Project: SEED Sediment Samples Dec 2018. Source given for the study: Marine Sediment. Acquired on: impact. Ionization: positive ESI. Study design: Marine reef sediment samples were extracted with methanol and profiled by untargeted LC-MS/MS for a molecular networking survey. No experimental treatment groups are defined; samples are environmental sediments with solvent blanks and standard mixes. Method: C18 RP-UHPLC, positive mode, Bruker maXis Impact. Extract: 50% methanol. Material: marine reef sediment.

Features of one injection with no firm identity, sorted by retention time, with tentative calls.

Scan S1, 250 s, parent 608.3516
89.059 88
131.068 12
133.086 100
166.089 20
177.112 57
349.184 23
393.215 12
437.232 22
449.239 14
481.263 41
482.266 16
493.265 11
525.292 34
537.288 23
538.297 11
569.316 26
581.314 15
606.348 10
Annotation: Low-mass fragments fit 89.059 C4H9O2+.

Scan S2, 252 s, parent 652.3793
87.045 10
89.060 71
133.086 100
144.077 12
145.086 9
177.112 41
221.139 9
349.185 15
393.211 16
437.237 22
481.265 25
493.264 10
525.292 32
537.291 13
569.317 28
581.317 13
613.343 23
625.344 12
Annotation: Low-mass fragments fit 145.086 C7H13O3+, 89.060 C4H9O2+.

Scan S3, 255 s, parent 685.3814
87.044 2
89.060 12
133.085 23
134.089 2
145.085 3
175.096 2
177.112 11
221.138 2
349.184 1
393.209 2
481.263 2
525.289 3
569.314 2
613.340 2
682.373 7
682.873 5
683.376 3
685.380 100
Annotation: Low-mass fragments fit 89.060 C4H9O2+, 87.044 C4H7O2+.

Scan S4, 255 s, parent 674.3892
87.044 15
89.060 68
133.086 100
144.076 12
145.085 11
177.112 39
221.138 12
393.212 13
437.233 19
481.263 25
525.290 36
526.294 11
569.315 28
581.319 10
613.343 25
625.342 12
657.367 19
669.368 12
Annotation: Low-mass fragments fit 144.076 C5H10N3O2+, 89.060 C4H9O2+, 87.044 C4H7O2+.

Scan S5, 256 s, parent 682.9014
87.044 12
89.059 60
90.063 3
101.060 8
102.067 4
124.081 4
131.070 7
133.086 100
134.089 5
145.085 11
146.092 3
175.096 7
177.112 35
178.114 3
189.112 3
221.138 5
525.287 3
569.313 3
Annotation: Low-mass fragments fit 145.085 C7H13O3+, 131.070 C6H11O3+, 101.060 C5H9O2+, 89.059 C4H9O2+, 87.044 C4H7O2+.

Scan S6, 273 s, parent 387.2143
73.066 2
83.086 3
89.060 100 C4H9O2+
90.063 5
98.984 19 H4O4P+
101.096 20 C6H13O+ (piece *CCOCCCC)
124.999 14 C2H6O4P+
145.122 33 C8H17O2+ (piece *CCOCCOCCCC)
146.124 4
169.025 4
187.036 14 C4H12O6P+
243.099 19 C8H20O6P+ (piece *OP(=O)(O)OCCOCCOCCCC)
Annotation: Likely bis[2-(2-butoxyethoxy)ethyl] hydrogen phosphate, CCCCOCCOCCOP(=O)(O)OCCOCCOCCCC (C16H35O8P, [M+H]+). Estimated probability 0.70.
Ranked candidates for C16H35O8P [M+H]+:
  0.70 bis[2-(2-butoxyethoxy)ethyl] hydrogen phosphate, CCCCOCCOCCOP(=O)(O)OCCOCCOCCCC
  0.30 something else

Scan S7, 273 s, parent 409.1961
89.060 4 C4H9O2+
120.966 3
146.981 19 C2H5NaO4P+
185.114 100 C8H18NaO3+
186.118 9
191.008 13 C4H9NaO5P+
247.069 15 C8H17NaO5P+
265.080 74 C8H19NaO6P+
266.084 8
291.098 2
321.143 8 C12H27NaO6P+ (loss of C4H8O2)
409.195 66 precursor
Annotation: [M+Na]+ of C16H35O8P; best candidate, uncertain: bis[2-(2-butoxyethoxy)ethyl] hydrogen phosphate, CCCCOCCOCCOP(=O)(O)OCCOCCOCCCC. Estimated probability 0.69.
Ranked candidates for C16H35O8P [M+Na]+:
  0.69 bis[2-(2-butoxyethoxy)ethyl] hydrogen phosphate, CCCCOCCOCCOP(=O)(O)OCCOCCOCCCC
  0.31 something else

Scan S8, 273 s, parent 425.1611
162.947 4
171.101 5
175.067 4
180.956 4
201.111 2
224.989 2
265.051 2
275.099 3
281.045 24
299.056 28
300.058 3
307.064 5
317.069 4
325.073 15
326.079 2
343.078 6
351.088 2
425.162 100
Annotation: Reads as metal adduct ion. Estimated probability 0.51.

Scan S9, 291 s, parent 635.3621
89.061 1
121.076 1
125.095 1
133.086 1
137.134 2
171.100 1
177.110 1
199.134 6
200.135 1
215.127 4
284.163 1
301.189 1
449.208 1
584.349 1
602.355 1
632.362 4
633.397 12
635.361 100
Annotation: Low-mass fragments fit 121.076 C7H9N2+.

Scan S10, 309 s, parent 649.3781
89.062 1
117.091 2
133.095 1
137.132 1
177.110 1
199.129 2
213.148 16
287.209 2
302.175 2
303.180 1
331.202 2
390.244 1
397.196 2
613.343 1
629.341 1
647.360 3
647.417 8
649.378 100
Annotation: Low-mass fragments fit 137.132 C10H17+, 117.091 C6H13O2+.

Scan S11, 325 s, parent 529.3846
81.070 6 C6H9+
83.090 3
84.083 4
123.117 25 C9H15+
140.143 50 C9H18N+
141.142 5
156.136 3
185.116 4 C10H17O3+
203.127 3 C10H19O4+
212.166 6
225.147 9
342.262 44 C19H36NO4+
343.267 9
482.384 50
483.387 14
484.381 8
527.119 5
529.385 100 precursor
Annotation: Ion formula probably C28H53N2O7+. Estimated probability 0.58.

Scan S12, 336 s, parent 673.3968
137.133 32 C10H17+
148.038 11 C8H6NO2+
154.159 15 C10H20N+
241.179 7 C14H25O3+
284.165 25
301.191 9 C18H25N2O2+
302.176 7
355.202 9 C21H27N2O3+
372.229 8
437.319 11 C33H41+
448.223 23
449.208 17
450.214 7
508.355 16 C36H46NO+
584.350 12
602.362 36 C39H46N4O2+•
603.364 14
673.395 100 precursor
Annotation: Ion formula probably C39H53N4O6+. Estimated probability 0.64.

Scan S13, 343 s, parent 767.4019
137.132 30 C10H17+
148.039 8 C8H6NO2+
149.023 12 C8H5O3+
154.159 15 C10H20N+
166.050 11 C8H8NO3+
284.165 18
301.191 12 C18H25N2O2+
302.175 26 C18H24NO3+
448.223 48
449.213 29 C22H31N3O7+•
450.214 8
466.233 25 C26H32N3O5+
467.236 9
478.234 6
584.351 11 C41H46NO2+
602.359 65
603.363 26
767.401 100 precursor
Annotation: Ion C44H55N4O8+, likely [M+H]+ of C44H54N4O8; structure open. Estimated probability 0.81.

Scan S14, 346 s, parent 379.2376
81.070 4
95.085 7 C7H11+
105.033 100 C7H5O+
106.037 9
122.060 27 C7H8NO+
123.063 2
134.060 6 C8H8NO+
137.132 26 C10H17+
154.158 16 C10H20N+
257.201 4
258.184 14 C17H24NO+
259.189 2
379.237 7 precursor
Annotation: [M+H]+ of C24H30N2O2; best candidate, uncertain: N-[(5-benzamido-1,3,3-trimethylcyclohexyl)methyl]benzamide, CC1(C)CC(NC(=O)c2ccccc2)CC(C)(CNC(=O)c2ccccc2)C1. Likely class: Benzene and substituted derivatives. Estimated probability 0.65.
Ranked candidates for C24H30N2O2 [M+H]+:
  0.65 N-[(5-benzamido-1,3,3-trimethylcyclohexyl)methyl]benzamide, CC1(C)CC(NC(=O)c2ccccc2)CC(C)(CNC(=O)c2ccccc2)C1
  0.04 N-[4-(2-benzamidopropan-2-yl)-1-methylcyclohexyl]benzamide, CC1(NC(=O)c2ccccc2)CCC(C(C)(C)NC(=O)c2ccccc2)CC1
  0.31 something else

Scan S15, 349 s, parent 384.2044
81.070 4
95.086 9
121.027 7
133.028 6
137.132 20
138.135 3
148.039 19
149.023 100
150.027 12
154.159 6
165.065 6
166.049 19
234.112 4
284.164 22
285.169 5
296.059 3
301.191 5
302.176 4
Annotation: Low-mass fragments fit 137.132 C10H17+, 95.086 C7H11+.

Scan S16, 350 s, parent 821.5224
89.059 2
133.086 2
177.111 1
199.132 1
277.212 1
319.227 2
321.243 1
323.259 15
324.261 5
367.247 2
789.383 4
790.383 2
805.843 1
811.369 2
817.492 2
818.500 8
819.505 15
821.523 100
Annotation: Low-mass fragments fit 89.059 C4H9O2+.

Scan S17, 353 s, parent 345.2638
93.070 41 C7H9+
95.086 53 C7H11+
107.085 33 C8H11+
109.102 28 C8H13+
119.087 28
121.101 73 C9H13+
125.097 31
135.116 28 C10H15+
139.111 74 C9H15O+
141.126 57 C9H17O+
147.116 44 C11H15+
149.096 40 C10H13O+
165.127 40 C11H17O+
167.106 33 C10H15O2+
183.137 29 C11H19O2+
185.118 30 C10H17O3+
277.216 100 C18H29O2+ (loss of CH8O3)
295.225 46 C18H31O3+ (loss of CH6O2)
Annotation: Tentatively the lipid FA 18:1;O3 methyl ester (C19H36O5, [M+H]+). Estimated probability 0.52.

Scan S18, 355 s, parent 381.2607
137.134 1
149.024 2
171.062 51 C6H12NaO4+
172.065 3
173.077 10 C6H14NaO4+
174.080 1
381.261 100 precursor
Annotation: Ion formula probably C20H38NaO5+. Estimated probability 0.67.

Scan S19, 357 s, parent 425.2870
95.084 2
137.130 3
149.020 2
166.050 1
215.089 73 C8H16NaO5+
216.090 6
217.102 12
218.103 2
319.225 2
425.288 100 precursor
Annotation: Ion C22H42NaO6+, likely [M+Na]+ of C22H42O6; structure open. Estimated probability 0.74.

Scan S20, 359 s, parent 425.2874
95.084 1
137.134 2
171.063 9 C6H12NaO4+
215.088 54 C8H16NaO5+
216.091 3
217.105 8 C8H18NaO5+
218.106 2
319.220 1
365.256 1
423.270 4
425.287 100 precursor
Annotation: Ion C22H42NaO6+, likely [M+Na]+ of C22H42O6; structure open. Estimated probability 0.74.

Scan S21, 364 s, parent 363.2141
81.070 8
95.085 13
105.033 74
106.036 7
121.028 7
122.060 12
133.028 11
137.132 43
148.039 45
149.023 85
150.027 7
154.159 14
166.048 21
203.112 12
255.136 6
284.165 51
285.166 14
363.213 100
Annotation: Low-mass fragments fit 137.132 C10H17+, 122.060 C7H8NO+, 95.085 C7H11+.

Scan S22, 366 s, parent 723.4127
105.034 11 C7H5O+
137.132 26 C10H17+
148.039 7 C8H6NO2+
149.023 8 C8H5O3+
154.159 26 C10H20N+
258.185 25 C17H24NO+
284.164 11 C18H22NO2+
300.207 10 C18H26N3O+
301.192 12
302.176 14 C21H22N2+•
405.218 12 C28H27N3+•
422.244 9
448.224 26
449.215 14
466.235 20
602.359 23
603.364 9
723.412 100 precursor
Annotation: Ion C43H55N4O6+, likely [M+H]+ of C43H54N4O6; structure open. Estimated probability 0.80.

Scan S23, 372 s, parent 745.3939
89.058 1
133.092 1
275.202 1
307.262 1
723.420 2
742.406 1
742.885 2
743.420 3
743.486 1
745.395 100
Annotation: Ion formula probably C43H54N4NaO6+. This ion alone may not settle the call.

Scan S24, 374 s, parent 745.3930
89.059 1
133.085 3
137.133 2
177.112 1
302.180 1
357.195 1 C24H25N2O+
409.144 1 C28H17N4+
448.218 1 C24H31N3NaO4+
466.236 1 C31H32NO3+
685.388 1
723.410 1
742.415 2
742.925 1
743.378 1
743.430 2
745.395 100 precursor
Annotation: Ion C43H54N4NaO6+, likely [M+Na]+ of C43H54N4O6; structure open. This ion alone may not settle the call. Estimated probability 0.74.

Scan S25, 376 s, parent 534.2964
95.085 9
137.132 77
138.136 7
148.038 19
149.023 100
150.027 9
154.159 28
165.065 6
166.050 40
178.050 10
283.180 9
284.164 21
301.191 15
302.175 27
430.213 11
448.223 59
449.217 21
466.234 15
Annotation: Precursor loses C5H8 to 466.234. Low-mass fragments fit 154.159 C10H20N+, 137.132 C10H17+, 95.085 C7H11+. Formula candidates: C31H40N3O5+ 0.20.
